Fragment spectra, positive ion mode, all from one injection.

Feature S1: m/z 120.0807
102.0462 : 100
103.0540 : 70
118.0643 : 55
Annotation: Ion formula probably C8H10N+. tR 3.4 min.
Fragment ions: m/z 103.0540 C8H7+ (NH3 lost)

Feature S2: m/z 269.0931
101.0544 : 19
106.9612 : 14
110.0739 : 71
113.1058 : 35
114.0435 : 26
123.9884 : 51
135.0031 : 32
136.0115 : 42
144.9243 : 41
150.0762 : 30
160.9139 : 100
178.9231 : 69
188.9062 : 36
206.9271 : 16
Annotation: Ion formula C10H18N2NaO3S+; adduct and structure open. Another ion of the same compound would help confirm this. Some main peaks are unassigned, so the spectrum may be mixed. tR 3.6 min.

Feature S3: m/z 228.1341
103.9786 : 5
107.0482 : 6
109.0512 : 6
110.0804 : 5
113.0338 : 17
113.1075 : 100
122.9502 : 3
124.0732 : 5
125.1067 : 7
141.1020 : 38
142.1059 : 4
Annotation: Likely formula C10H17N3O3 ([M+H]+, ion C10H18N3O3+). Likely class: Carboxylic acids and derivatives. tR 4.2 min.
Chance of each structure for C10H17N3O3 [M+H]+: CC(C)CC1NC(=O)C(CC(N)=O)NC1=O (10%); Cordycedipeptide A, CCC(C)C1NC(=O)C(CC(N)=O)NC1=O (8%); not listed (82%)
Fragment ions: m/z 107.0482 C7H7O+; m/z 113.0338 C4H5N2O2+; m/z 113.1075 C6H13N2+; m/z 125.1067 C7H13N2+; m/z 141.1020 C7H13N2O+ (C3H5NO2 lost)

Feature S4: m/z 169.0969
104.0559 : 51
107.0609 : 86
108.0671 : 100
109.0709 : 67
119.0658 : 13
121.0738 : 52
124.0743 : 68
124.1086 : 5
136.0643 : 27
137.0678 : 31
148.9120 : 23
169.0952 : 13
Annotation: Ion formula probably C8H13N2O2+. A better scan would help confirm this. tR 3.0 min.

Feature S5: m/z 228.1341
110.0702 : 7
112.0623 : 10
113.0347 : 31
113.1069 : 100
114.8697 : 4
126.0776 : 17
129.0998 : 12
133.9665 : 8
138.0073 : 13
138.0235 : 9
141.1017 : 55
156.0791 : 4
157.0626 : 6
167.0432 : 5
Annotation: Likely formula C10H17N3O3 ([M+H]+, ion C10H18N3O3+). Likely class: Carboxylic acids and derivatives. tR 4.7 min.
Chance of each structure for C10H17N3O3 [M+H]+: CC(C)CC1NC(=O)C(CC(N)=O)NC1=O (9%); Cordycedipeptide A, CCC(C)C1NC(=O)C(CC(N)=O)NC1=O (8%); not listed (83%)
Fragment ions: m/z 110.0702 C5H8N3+; m/z 113.0347 C4H5N2O2+; m/z 113.1069 C6H13N2+; m/z 141.1017 C7H13N2O+ (C3H5NO2 lost)

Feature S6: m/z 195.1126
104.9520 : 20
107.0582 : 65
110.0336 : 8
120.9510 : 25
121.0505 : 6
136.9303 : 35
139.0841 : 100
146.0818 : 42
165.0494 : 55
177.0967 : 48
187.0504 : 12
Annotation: Ion formula probably C10H15N2O2+. Some main peaks are unassigned, so the spectrum may be mixed. tR 4.7 min.

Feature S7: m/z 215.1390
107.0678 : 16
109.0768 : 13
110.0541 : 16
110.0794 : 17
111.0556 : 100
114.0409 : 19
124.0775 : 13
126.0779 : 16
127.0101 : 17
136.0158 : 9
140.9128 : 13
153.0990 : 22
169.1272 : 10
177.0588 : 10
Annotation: Likely formula C10H18N2O3 ([M+H]+, ion C10H19N2O3+). tR 3.7 min.
Fragment ions: m/z 109.0768 C6H9N2+; m/z 111.0556 C5H7N2O+

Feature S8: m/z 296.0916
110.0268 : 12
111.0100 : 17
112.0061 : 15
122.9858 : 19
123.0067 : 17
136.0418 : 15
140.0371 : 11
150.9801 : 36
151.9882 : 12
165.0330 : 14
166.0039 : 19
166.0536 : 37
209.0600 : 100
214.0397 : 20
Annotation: Formula candidates: C9H18N3O6S+ (score 0.10, explains 100%). tR 4.7 min.

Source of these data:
Source given for the study: Environmental
Mass spectrometer: Agilent 6545 LC/Q-TOF
Medium: GAM medium
Dataset: Drug metabolism by the human gut microbiome
